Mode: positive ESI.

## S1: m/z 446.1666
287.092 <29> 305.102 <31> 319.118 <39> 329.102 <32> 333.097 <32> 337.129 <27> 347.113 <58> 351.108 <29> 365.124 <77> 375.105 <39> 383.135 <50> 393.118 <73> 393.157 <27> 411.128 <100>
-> Likely formula C19H24O11 ([M+NH4]+, ion C19H28NO11+). A better scan would help confirm this. Estimated probability 0.82. Elutes at 3.5 min.
Assigned peaks: 383.135 C18H23O9+ loss of CH5NO2; 365.124 C18H21O8+ loss of CH7NO3; 351.108 C17H19O8+ loss of C2H9NO3; 347.113 C18H19O7+ loss of CH9NO4; 337.129 C17H21O7+ loss of C2H7NO4; 333.097 C17H17O7+ loss of C2H11NO4; 329.102 C18H17O6+ loss of CH11NO5; 319.118 C17H19O6+ loss of C2H9NO5; 305.102 C16H17O6+ loss of C3H11NO5; 287.092 C16H15O5+ loss of C3H13NO6

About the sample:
Source given for the study: environmental samples
MS platform: Q Exactive
Preparation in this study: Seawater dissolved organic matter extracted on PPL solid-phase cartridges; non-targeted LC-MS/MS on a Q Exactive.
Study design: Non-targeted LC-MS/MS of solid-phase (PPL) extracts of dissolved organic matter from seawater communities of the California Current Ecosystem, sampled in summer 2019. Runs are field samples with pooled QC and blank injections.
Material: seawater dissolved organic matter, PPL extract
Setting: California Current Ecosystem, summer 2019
Extract: PPL solid-phase extraction
Title: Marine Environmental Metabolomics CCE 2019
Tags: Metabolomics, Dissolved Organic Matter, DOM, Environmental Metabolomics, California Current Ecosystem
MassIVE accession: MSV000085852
